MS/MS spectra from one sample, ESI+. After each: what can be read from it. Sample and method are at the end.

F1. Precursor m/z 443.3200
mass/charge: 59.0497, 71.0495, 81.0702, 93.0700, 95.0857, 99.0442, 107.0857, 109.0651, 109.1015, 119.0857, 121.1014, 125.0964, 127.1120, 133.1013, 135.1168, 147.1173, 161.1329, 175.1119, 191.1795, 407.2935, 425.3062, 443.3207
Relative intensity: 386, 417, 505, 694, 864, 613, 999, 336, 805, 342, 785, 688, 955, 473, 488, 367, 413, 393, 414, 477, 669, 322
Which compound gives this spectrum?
Best ion formula, uncertain: C22H43N4O5+. This spectrum alone may not be enough to confirm it. Estimated probability 0.62. It comes off at 4.7 min.
Peaks:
59.0497 = C3H7O+
71.0495 = C4H7O+
81.0702 = C6H9+
93.0700 = C7H9+
95.0857 = C7H11+
99.0442 = C5H7O2+
107.0857 = C8H11+
109.0651 = C7H9O+
109.1015 = C8H13+
119.0857 = C9H11+
127.1120 = C8H15O+
135.1168 = C10H15+
147.1173 = C11H15+
161.1329 = C12H17+
175.1119 = C12H15O+
191.1795 = C14H23+
443.3207 = C22H43N4O5+ precursor

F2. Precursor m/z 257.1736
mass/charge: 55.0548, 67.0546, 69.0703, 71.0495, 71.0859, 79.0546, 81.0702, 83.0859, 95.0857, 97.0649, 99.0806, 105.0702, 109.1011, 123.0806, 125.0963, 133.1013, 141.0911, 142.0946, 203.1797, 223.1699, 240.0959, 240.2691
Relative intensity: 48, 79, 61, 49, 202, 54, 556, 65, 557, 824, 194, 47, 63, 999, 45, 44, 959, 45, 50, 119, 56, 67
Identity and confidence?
Likely formula C14H24O4 ([M+H]+, ion C14H25O4+). Estimated probability 0.82. It comes off at 4.7 min.
Peaks:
55.0548 = C4H7+
67.0546 = C5H7+
69.0703 = C5H9+
71.0495 = C4H7O+
71.0859 = C5H11+
79.0546 = C6H7+
81.0702 = C6H9+
83.0859 = C6H11+
95.0857 = C7H11+
97.0649 = C6H9O+
99.0806 = C6H11O+
105.0702 = C8H9+
109.1011 = C8H13+
141.0911 = C8H13O2+

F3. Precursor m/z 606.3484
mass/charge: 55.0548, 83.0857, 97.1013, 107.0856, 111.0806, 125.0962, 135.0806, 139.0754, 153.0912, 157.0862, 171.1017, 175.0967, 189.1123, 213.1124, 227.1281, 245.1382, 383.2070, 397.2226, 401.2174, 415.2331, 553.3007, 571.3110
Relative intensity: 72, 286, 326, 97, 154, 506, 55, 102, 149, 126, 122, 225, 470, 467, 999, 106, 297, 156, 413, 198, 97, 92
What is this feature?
Best ion formula, uncertain: C29H52NO12+. It comes off at 4.7 min.
Peaks:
55.0548 = C4H7+
83.0857 = C6H11+
97.1013 = C7H13+
107.0856 = C8H11+
111.0806 = C7H11O+
135.0806 = C9H11O+
139.0754 = C8H11O2+
153.0912 = C9H13O2+
157.0862 = C8H13O3+
171.1017 = C9H15O3+
175.0967 = C8H15O4+
189.1123 = C9H17O4+
213.1124 = C11H17O4+
227.1281 = C12H19O4+
245.1382 = C12H21O5+
383.2070 = C20H31O7+
397.2226 = C21H33O7+
401.2174 = C20H33O8+
415.2331 = C21H35O8+
553.3007 = C29H45O10+ (loss of 2 H2O + NH3)
571.3110 = C29H47O11+ (loss of H2O + NH3)

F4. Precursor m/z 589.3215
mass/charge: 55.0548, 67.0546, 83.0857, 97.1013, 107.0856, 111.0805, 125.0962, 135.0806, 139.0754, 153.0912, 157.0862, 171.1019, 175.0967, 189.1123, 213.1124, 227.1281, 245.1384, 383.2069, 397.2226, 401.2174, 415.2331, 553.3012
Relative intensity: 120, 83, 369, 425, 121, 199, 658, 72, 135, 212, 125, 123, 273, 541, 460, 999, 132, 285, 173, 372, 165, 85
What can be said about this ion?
Best ion formula, uncertain: C29H49O12+. It comes off at 4.7 min.
Peaks:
55.0548 = C4H7+
67.0546 = C5H7+
83.0857 = C6H11+
97.1013 = C7H13+
107.0856 = C8H11+
111.0805 = C7H11O+
135.0806 = C9H11O+
139.0754 = C8H11O2+
153.0912 = C9H13O2+
157.0862 = C8H13O3+
171.1019 = C9H15O3+
175.0967 = C8H15O4+
189.1123 = C9H17O4+
213.1124 = C11H17O4+
227.1281 = C12H19O4+
245.1384 = C12H21O5+
383.2069 = C20H31O7+
397.2226 = C21H33O7+
401.2174 = C20H33O8+
415.2331 = C21H35O8+
553.3012 = C29H45O10+ (loss of 2 H2O)

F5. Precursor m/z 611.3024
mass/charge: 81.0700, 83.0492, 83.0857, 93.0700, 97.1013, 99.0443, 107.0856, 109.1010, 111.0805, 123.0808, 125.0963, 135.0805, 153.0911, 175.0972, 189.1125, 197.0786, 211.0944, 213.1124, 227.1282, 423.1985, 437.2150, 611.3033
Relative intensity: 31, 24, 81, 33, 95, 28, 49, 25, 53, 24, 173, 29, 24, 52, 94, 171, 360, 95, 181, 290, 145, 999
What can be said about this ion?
Best ion formula, uncertain: C29H48NaO12+. It comes off at 4.7 min.
Peaks:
81.0700 = C6H9+
83.0492 = C5H7O+
83.0857 = C6H11+
93.0700 = C7H9+
97.1013 = C7H13+
99.0443 = C5H7O2+
107.0856 = C8H11+
109.1010 = C8H13+
111.0805 = C7H11O+
135.0805 = C9H11O+
153.0911 = C9H13O2+
175.0972 = C8H15O4+
189.1125 = C9H17O4+
197.0786 = C8H14NaO4+
211.0944 = C9H16NaO4+
213.1124 = C11H17O4+
227.1282 = C12H19O4+
423.1985 = C20H32NaO8+
611.3033 = C29H48NaO12+ precursor

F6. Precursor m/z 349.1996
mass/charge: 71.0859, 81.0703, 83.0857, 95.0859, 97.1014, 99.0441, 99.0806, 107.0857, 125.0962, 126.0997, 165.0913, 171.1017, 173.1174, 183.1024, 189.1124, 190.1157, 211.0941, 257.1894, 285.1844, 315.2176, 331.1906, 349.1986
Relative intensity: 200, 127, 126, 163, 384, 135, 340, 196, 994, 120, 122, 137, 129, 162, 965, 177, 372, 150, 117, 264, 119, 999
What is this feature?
Best ion formula, uncertain: C20H29O5+. This scan alone may not settle the call. Estimated probability 0.74. It comes off at 4.7 min.
Peaks:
71.0859 = C5H11+
81.0703 = C6H9+
83.0857 = C6H11+
95.0859 = C7H11+
97.1014 = C7H13+
99.0441 = C5H7O2+
99.0806 = C6H11O+
107.0857 = C8H11+
165.0913 = C10H13O2+
171.1017 = C9H15O3+
173.1174 = C9H17O3+
183.1024 = C10H15O3+
189.1124 = C9H17O4+
257.1894 = C18H25O+ (loss of C2H4O4)
285.1844 = C19H25O2+ (loss of CH2O2 + H2O)
331.1906 = C20H27O4+ (loss of H2O)
349.1986 = C20H29O5+ precursor

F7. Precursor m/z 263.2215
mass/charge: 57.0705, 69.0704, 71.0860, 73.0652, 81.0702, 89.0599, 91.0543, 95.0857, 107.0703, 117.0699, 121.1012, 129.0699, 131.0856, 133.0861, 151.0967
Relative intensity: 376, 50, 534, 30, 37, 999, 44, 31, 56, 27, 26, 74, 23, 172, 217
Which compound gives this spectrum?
[M+H]+ of C14H30O4, probably 2-[2-(2-octoxyethoxy)ethoxy]ethanol, CCCCCCCCOCCOCCOCCO. Estimated probability 0.71. It comes off at 4.7 min.
Peaks:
57.0705 = C4H9+ from *CCCC
69.0704 = C5H9+
71.0860 = C5H11+ from *CCCCC
91.0543 = C7H7+
107.0703 = C4H11O3+ from *OCCOCCO
151.0967 = C6H15O4+ from *OCCOCCOCCO
Candidates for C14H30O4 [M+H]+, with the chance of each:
2-[2-(2-octoxyethoxy)ethoxy]ethanol, CCCCCCCCOCCOCCOCCO (71%)
2-[2-[2-(2-ethylhexoxy)ethoxy]ethoxy]ethanol, CCCCC(CC)COCCOCCOCCO (4%)
not listed (25%)

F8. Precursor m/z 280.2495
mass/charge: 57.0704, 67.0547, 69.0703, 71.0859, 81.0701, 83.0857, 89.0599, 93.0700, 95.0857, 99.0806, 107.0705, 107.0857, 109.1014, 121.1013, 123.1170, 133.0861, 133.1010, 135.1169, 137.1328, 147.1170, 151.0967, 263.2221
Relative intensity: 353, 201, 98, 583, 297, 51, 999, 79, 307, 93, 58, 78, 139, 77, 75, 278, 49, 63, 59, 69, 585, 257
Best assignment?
[M+NH4]+ of C14H30O4; best candidate, uncertain: 2-[2-(2-octoxyethoxy)ethoxy]ethanol, CCCCCCCCOCCOCCOCCO. Estimated probability 0.58. It comes off at 4.7 min.
Peaks:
57.0704 = C4H9+
67.0547 = C5H7+
69.0703 = C5H9+
71.0859 = C5H11+
81.0701 = C6H9+
83.0857 = C6H11+
93.0700 = C7H9+
95.0857 = C7H11+
99.0806 = C6H11O+
107.0705 = C4H11O3+
107.0857 = C8H11+
109.1014 = C8H13+
123.1170 = C9H15+
135.1169 = C10H15+
137.1328 = C10H17+
147.1170 = C11H15+
151.0967 = C6H15O4+
263.2221 = C14H31O4+ (loss of NH3)
Candidates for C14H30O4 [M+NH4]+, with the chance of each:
2-[2-(2-octoxyethoxy)ethoxy]ethanol, CCCCCCCCOCCOCCOCCO (58%)
2-[2-[2-(2-ethylhexoxy)ethoxy]ethoxy]ethanol, CCCCC(CC)COCCOCCOCCO (4%)
not listed (38%)

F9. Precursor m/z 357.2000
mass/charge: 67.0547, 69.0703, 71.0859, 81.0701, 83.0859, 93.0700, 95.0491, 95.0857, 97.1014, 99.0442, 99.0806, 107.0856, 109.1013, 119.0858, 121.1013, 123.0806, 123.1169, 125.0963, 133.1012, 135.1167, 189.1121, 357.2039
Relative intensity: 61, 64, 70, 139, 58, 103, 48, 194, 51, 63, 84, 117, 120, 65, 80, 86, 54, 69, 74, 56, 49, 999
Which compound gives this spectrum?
Best ion formula, uncertain: C20H30NaO4+. Estimated probability 0.74. It comes off at 4.7 min.
Peaks:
67.0547 = C5H7+
69.0703 = C5H9+
71.0859 = C5H11+
81.0701 = C6H9+
83.0859 = C6H11+
93.0700 = C7H9+
95.0491 = C6H7O+
95.0857 = C7H11+
97.1014 = C7H13+
99.0442 = C5H7O2+
99.0806 = C6H11O+
107.0856 = C8H11+
109.1013 = C8H13+
119.0858 = C9H11+
123.1169 = C9H15+
135.1167 = C10H15+
189.1121 = C9H17O4+
357.2039 = C20H30NaO4+ precursor

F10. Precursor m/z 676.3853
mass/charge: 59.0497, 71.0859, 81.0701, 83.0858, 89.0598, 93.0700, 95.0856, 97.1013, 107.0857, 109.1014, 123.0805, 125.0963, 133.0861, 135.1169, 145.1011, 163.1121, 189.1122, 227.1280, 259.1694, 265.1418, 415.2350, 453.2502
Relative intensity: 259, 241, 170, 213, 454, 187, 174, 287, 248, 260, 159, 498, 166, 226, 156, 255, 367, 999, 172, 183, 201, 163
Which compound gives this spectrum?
Best ion formula, uncertain: C33H58NO13+. This scan alone may not settle the call. Estimated probability 0.70. It comes off at 4.7 min.
Peaks:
59.0497 = C3H7O+
71.0859 = C5H11+
81.0701 = C6H9+
83.0858 = C6H11+
89.0598 = C4H9O2+
93.0700 = C7H9+
95.0856 = C7H11+
97.1013 = C7H13+
107.0857 = C8H11+
109.1014 = C8H13+
135.1169 = C10H15+
145.1011 = C11H13+
163.1121 = C11H15O+
189.1122 = C9H17O4+
227.1280 = C12H19O4+
259.1694 = C17H23O2+
415.2350 = C21H35O8+
453.2502 = C24H37O8+

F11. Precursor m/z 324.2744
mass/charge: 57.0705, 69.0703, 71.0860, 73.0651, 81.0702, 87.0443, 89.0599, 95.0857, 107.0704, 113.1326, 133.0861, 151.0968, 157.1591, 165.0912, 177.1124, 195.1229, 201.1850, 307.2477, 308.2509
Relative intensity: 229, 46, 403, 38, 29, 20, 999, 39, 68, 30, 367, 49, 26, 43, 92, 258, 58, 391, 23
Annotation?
[M+NH4]+ of C16H34O5; best candidate, uncertain: CCCCCCCCOCCOCCOCCOCCO. Likely class: Organooxygen compounds. Estimated probability 0.65. It comes off at 4.8 min.
Peaks:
57.0705 = C4H9+
69.0703 = C5H9+
71.0860 = C5H11+
89.0599 = C4H9O2+
107.0704 = C4H11O3+
151.0968 = C6H15O4+
177.1124 = C8H17O4+
195.1229 = C8H19O5+
307.2477 = C16H35O5+ (loss of NH3)
Candidates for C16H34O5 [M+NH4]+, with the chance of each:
CCCCCCCCOCCOCCOCCOCCO (65%)
not listed (35%)

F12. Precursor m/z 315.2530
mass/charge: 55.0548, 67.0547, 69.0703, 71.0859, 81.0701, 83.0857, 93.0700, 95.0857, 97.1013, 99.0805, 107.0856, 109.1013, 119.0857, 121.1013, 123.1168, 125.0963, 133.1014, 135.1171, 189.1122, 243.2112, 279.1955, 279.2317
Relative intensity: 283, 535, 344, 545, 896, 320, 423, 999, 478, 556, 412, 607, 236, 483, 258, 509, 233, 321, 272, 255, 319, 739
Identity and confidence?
Likely formula C18H34O4 ([M+H]+, ion C18H35O4+). Estimated probability 0.85. It comes off at 4.8 min.
Peaks:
55.0548 = C4H7+
67.0547 = C5H7+
69.0703 = C5H9+
71.0859 = C5H11+
81.0701 = C6H9+
83.0857 = C6H11+
93.0700 = C7H9+
95.0857 = C7H11+
97.1013 = C7H13+
99.0805 = C6H11O+
107.0856 = C8H11+
109.1013 = C8H13+
119.0857 = C9H11+
123.1168 = C9H15+
135.1171 = C10H15+
189.1122 = C9H17O4+
243.2112 = C18H27+ (loss of H8O4)
279.2317 = C18H31O2+ (loss of 2 H2O)

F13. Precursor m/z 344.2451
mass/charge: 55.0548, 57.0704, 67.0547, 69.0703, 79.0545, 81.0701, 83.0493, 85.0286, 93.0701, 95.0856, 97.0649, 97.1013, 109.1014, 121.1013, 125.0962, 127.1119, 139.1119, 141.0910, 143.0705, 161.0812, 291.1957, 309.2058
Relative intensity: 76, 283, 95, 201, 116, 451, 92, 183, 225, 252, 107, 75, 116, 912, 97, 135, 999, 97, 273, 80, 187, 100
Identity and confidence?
Likely formula C18H30O5 ([M+NH4]+, ion C18H34NO5+). Estimated probability 0.80. It comes off at 4.8 min.
Peaks:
55.0548 = C4H7+
57.0704 = C4H9+
67.0547 = C5H7+
69.0703 = C5H9+
79.0545 = C6H7+
81.0701 = C6H9+
83.0493 = C5H7O+
85.0286 = C4H5O2+
93.0701 = C7H9+
95.0856 = C7H11+
97.0649 = C6H9O+
97.1013 = C7H13+
109.1014 = C8H13+
127.1119 = C8H15O+
139.1119 = C9H15O+
141.0910 = C8H13O2+
143.0705 = C7H11O3+
161.0812 = C7H13O4+
291.1957 = C18H27O3+ (loss of 2 H2O + NH3)
309.2058 = C18H29O4+ (loss of H2O + NH3)

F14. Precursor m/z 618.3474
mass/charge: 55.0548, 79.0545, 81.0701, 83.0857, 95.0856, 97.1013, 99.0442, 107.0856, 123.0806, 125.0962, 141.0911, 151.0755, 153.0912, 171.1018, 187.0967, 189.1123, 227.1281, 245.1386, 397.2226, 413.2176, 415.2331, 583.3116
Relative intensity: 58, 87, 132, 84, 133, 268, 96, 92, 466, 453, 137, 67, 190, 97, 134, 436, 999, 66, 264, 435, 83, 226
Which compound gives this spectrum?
Best ion formula, uncertain: C30H52NO12+. Another ion of the same compound would help confirm this. Estimated probability 0.67. It comes off at 4.8 min.
Peaks:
55.0548 = C4H7+
79.0545 = C6H7+
81.0701 = C6H9+
83.0857 = C6H11+
95.0856 = C7H11+
97.1013 = C7H13+
99.0442 = C5H7O2+
107.0856 = C8H11+
141.0911 = C8H13O2+
151.0755 = C9H11O2+
153.0912 = C9H13O2+
171.1018 = C9H15O3+
187.0967 = C9H15O4+
189.1123 = C9H17O4+
227.1281 = C12H19O4+
245.1386 = C12H21O5+
397.2226 = C21H33O7+
413.2176 = C21H33O8+
415.2331 = C21H35O8+
583.3116 = C30H47O11+ (loss of H2O + NH3)

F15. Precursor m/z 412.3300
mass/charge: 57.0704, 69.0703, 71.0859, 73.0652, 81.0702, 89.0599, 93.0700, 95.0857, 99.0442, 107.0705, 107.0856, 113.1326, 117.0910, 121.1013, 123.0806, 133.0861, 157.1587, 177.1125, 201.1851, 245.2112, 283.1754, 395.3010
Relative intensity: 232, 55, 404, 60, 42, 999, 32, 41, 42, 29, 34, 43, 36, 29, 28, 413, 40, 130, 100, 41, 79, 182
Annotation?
Best ion formula, uncertain: C20H46NO7+. This scan alone may not settle the call. Estimated probability 0.65. It comes off at 4.8 min.
Peaks:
57.0704 = C4H9+
69.0703 = C5H9+
71.0859 = C5H11+
73.0652 = C4H9O+
81.0702 = C6H9+
89.0599 = C4H9O2+
95.0857 = C7H11+
99.0442 = C5H7O2+
113.1326 = C8H17+
157.1587 = C10H21O+
177.1125 = C8H17O4+
201.1851 = C12H25O2+
283.1754 = C12H27O7+
395.3010 = C20H43O7+ (loss of NH3)
Candidates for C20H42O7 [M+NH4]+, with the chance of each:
CCCCCCCCOCCOCCOCCOCCOCCOCCO (24%)
not listed (76%)

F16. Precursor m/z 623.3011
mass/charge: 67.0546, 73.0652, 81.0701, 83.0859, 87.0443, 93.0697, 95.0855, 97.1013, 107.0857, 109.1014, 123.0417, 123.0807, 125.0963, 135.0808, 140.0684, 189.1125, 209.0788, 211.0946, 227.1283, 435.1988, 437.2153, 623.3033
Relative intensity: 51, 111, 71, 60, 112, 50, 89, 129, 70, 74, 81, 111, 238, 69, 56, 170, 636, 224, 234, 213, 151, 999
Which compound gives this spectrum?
Best ion formula, uncertain: C30H48NaO12+. Estimated probability 0.58. It comes off at 4.8 min.
Peaks:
67.0546 = C5H7+
73.0652 = C4H9O+
81.0701 = C6H9+
83.0859 = C6H11+
87.0443 = C4H7O2+
93.0697 = C7H9+
95.0855 = C7H11+
97.1013 = C7H13+
107.0857 = C8H11+
109.1014 = C8H13+
123.0417 = C5H8NaO2+
135.0808 = C9H11O+
189.1125 = C9H17O4+
209.0788 = C9H14NaO4+
211.0946 = C9H16NaO4+
227.1283 = C12H19O4+
435.1988 = C21H32NaO8+
623.3033 = C30H48NaO12+ precursor

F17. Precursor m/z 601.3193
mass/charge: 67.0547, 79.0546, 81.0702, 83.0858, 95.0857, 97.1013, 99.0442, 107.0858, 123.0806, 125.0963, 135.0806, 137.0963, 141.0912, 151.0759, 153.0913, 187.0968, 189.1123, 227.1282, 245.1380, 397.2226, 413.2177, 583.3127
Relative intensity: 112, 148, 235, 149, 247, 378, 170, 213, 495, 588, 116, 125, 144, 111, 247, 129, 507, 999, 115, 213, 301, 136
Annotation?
Likely formula C30H48O12 ([M+H]+, ion C30H49O12+). This scan alone may not settle the call. Estimated probability 0.84. It comes off at 4.8 min.
Peaks:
67.0547 = C5H7+
79.0546 = C6H7+
81.0702 = C6H9+
83.0858 = C6H11+
95.0857 = C7H11+
97.1013 = C7H13+
99.0442 = C5H7O2+
107.0858 = C8H11+
135.0806 = C9H11O+
137.0963 = C9H13O+
141.0912 = C8H13O2+
151.0759 = C9H11O2+
153.0913 = C9H13O2+
187.0968 = C9H15O4+
189.1123 = C9H17O4+
227.1282 = C12H19O4+
245.1380 = C12H21O5+
397.2226 = C21H33O7+
413.2177 = C21H33O8+
583.3127 = C30H47O11+ (loss of H2O)

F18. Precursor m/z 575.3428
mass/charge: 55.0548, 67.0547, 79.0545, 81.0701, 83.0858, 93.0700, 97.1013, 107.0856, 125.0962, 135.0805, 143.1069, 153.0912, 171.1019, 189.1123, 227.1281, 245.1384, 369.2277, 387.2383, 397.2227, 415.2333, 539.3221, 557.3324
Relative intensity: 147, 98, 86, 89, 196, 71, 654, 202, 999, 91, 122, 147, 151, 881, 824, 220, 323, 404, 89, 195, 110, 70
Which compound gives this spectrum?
Best ion formula, uncertain: C29H51O11+. It comes off at 4.8 min.
Peaks:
55.0548 = C4H7+
67.0547 = C5H7+
79.0545 = C6H7+
81.0701 = C6H9+
83.0858 = C6H11+
93.0700 = C7H9+
97.1013 = C7H13+
107.0856 = C8H11+
135.0805 = C9H11O+
143.1069 = C8H15O2+
153.0912 = C9H13O2+
171.1019 = C9H15O3+
189.1123 = C9H17O4+
227.1281 = C12H19O4+
245.1384 = C12H21O5+
369.2277 = C20H33O6+
387.2383 = C20H35O7+
397.2227 = C21H33O7+
415.2333 = C21H35O8+
539.3221 = C29H47O9+ (loss of 2 H2O)
557.3324 = C29H49O10+ (loss of H2O)

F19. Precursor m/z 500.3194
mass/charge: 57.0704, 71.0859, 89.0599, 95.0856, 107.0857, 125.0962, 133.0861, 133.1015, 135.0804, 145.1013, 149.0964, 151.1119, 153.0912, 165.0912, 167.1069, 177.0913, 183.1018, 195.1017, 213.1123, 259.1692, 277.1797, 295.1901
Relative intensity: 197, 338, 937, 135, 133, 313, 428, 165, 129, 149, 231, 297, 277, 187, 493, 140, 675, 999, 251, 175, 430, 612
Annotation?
Likely formula C26H42O8 ([M+NH4]+, ion C26H46NO8+). This scan alone may not settle the call. Estimated probability 0.84. It comes off at 4.8 min.
Peaks:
57.0704 = C4H9+
71.0859 = C5H11+
89.0599 = C4H9O2+
95.0856 = C7H11+
107.0857 = C8H11+
135.0804 = C9H11O+
145.1013 = C11H13+
149.0964 = C10H13O+
151.1119 = C10H15O+
153.0912 = C9H13O2+
165.0912 = C10H13O2+
167.1069 = C10H15O2+
177.0913 = C11H13O2+
183.1018 = C10H15O3+
195.1017 = C11H15O3+
213.1123 = C11H17O4+
259.1692 = C17H23O2+
277.1797 = C17H25O3+
295.1901 = C17H27O4+

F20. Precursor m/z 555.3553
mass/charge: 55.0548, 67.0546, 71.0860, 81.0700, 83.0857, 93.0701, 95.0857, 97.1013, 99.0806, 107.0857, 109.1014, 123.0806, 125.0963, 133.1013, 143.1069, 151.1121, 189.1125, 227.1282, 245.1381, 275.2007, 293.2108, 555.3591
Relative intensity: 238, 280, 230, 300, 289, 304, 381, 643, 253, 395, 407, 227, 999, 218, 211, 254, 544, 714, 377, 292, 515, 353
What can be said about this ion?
Best ion formula, uncertain: C30H51O9+. Estimated probability 0.78. It comes off at 4.8 min.
Peaks:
55.0548 = C4H7+
67.0546 = C5H7+
71.0860 = C5H11+
81.0700 = C6H9+
83.0857 = C6H11+
93.0701 = C7H9+
95.0857 = C7H11+
97.1013 = C7H13+
99.0806 = C6H11O+
107.0857 = C8H11+
109.1014 = C8H13+
143.1069 = C8H15O2+
151.1121 = C10H15O+
189.1125 = C9H17O4+
227.1282 = C12H19O4+
245.1381 = C12H21O5+
275.2007 = C18H27O2+
293.2108 = C18H29O3+
555.3591 = C30H51O9+ precursor

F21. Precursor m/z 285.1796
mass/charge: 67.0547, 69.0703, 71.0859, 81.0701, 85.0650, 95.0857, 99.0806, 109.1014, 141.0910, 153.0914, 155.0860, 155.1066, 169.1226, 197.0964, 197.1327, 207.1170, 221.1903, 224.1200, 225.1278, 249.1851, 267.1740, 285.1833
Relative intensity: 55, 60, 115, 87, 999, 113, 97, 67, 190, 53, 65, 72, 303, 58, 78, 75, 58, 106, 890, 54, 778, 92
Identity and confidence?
Low-mass fragments fit 109.1014 C8H13+, 95.0857 C7H11+, 81.0701 C6H9+, 71.0859 C5H11+, 69.0703 C5H9+, 67.0547 C5H7+. It comes off at 4.8 min.

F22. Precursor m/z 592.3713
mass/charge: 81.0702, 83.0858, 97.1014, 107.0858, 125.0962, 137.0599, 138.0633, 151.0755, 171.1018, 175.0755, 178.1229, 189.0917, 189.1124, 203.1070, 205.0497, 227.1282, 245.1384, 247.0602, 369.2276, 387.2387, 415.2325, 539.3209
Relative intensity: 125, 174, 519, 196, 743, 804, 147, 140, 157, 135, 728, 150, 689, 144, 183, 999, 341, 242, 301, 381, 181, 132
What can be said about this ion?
Best ion formula, uncertain: C29H54NO11+. Estimated probability 0.77. It comes off at 4.8 min.
Peaks:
81.0702 = C6H9+
83.0858 = C6H11+
97.1014 = C7H13+
107.0858 = C8H11+
137.0599 = C8H9O2+
151.0755 = C9H11O2+
171.1018 = C9H15O3+
175.0755 = C11H11O2+
178.1229 = C11H16NO+
189.0917 = C12H13O2+
189.1124 = C9H17O4+
203.1070 = C13H15O2+
205.0497 = C11H9O4+
227.1282 = C12H19O4+
245.1384 = C12H21O5+
247.0602 = C13H11O5+
369.2276 = C20H33O6+
387.2387 = C20H35O7+
415.2325 = C21H35O8+
539.3209 = C29H47O9+ (loss of 2 H2O + NH3)

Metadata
Species: Homo sapiens
Acquired on: Q Exactive
Clinical group: healthy
Extract: ethanol-water (9:1)
Method: C18 positive ESI, Q Exactive
Material: vagina
Study: Amerindians UrbanizationGradient
Accession: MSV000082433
